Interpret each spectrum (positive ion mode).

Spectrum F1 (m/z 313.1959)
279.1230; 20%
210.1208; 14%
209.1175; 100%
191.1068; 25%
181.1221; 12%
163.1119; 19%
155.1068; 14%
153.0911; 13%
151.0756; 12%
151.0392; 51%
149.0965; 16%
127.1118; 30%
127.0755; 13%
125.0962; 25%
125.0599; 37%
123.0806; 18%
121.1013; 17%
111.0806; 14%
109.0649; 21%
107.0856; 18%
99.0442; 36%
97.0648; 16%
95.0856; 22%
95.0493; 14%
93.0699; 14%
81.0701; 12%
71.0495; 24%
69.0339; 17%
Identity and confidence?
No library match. No formula scored well. Low-mass fragments fit 107.0856 C8H11+, 95.0856 C7H11+, 93.0699 C7H9+, 81.0701 C6H9+. It comes off at 2.1 min.

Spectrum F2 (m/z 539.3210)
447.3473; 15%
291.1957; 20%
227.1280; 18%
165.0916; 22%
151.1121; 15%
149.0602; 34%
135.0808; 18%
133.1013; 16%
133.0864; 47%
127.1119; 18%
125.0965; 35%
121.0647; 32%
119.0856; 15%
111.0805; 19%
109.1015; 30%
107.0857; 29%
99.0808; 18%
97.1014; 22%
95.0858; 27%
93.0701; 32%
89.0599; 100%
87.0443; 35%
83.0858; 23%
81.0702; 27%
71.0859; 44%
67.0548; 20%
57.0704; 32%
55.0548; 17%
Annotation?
Ion formula probably C27H48NaO9+. It comes off at 4.2 min.
Peak assignments: 55.0548 = C4H7+ | 57.0704 = C4H9+ | 67.0548 = C5H7+ | 71.0859 = C5H11+ | 81.0702 = C6H9+ | 83.0858 = C6H11+ | 87.0443 = C4H7O2+ | 89.0599 = C4H9O2+ | 93.0701 = C7H9+ | 95.0858 = C7H11+ | 97.1014 = C7H13+ | 99.0808 = C6H11O+ | 107.0857 = C8H11+ | 109.1015 = C8H13+ | 111.0805 = C7H11O+ | 119.0856 = C9H11+ | 121.0647 = C8H9O+ | 127.1119 = C8H15O+ | 133.0864 = C6H13O3+ | 133.1013 = C10H13+ | 149.0602 = C9H9O2+ | 151.1121 = C10H15O+ | 165.0916 = C10H13O2+ | 227.1280 = C12H19O4+

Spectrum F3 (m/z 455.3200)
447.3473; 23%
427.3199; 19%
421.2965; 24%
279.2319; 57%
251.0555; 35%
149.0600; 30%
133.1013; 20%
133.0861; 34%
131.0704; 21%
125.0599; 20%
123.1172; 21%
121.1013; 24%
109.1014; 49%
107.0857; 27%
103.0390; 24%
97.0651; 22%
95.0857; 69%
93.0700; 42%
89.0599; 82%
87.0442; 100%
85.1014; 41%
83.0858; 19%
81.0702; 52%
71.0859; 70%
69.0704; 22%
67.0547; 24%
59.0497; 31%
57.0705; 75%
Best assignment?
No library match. No formula scored well. Low-mass fragments fit 133.1013 C10H13+, 123.1172 C9H15+, 109.1014 C8H13+, 107.0857 C8H11+, 103.0390 C4H7O3+, 95.0857 C7H11+, 93.0700 C7H9+, 89.0599 C4H9O2+, 87.0442 C4H7O2+, 85.1014 C6H13+, 83.0858 C6H11+, 81.0702 C6H9+, 71.0859 C5H11+, 69.0704 C5H9+, 67.0547 C5H7+, 59.0497 C3H7O+, 57.0705 C4H9+. It comes off at 4.5 min.

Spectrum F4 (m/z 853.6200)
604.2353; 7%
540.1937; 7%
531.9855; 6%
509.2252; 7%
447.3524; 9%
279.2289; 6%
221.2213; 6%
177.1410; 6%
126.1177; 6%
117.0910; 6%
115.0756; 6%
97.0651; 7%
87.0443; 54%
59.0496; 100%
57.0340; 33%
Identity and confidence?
Ion formula probably C47H90KO10+. Another ion of the same compound would help confirm this. Estimated probability 0.61. It comes off at 6.2 min.
Peak assignments: 57.0340 = C3H5O+ | 59.0496 = C3H7O+ | 87.0443 = C4H7O2+ | 97.0651 = C6H9O+ | 115.0756 = C6H11O2+ | 117.0910 = C6H13O2+

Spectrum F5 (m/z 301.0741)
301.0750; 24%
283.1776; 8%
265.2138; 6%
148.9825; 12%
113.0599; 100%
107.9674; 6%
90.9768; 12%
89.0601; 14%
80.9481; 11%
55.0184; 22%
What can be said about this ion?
Ion formula probably C18H15NaOP+. Another ion of the same compound would help confirm this. Some main peaks are unassigned, so the spectrum may be mixed. It comes off at 7.6 min.

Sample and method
Organism: Homo sapiens
Instrument: Q Exactive
Extract: ethanol-water (9:1)
Material: arm skin swab
Time: day 2
Method: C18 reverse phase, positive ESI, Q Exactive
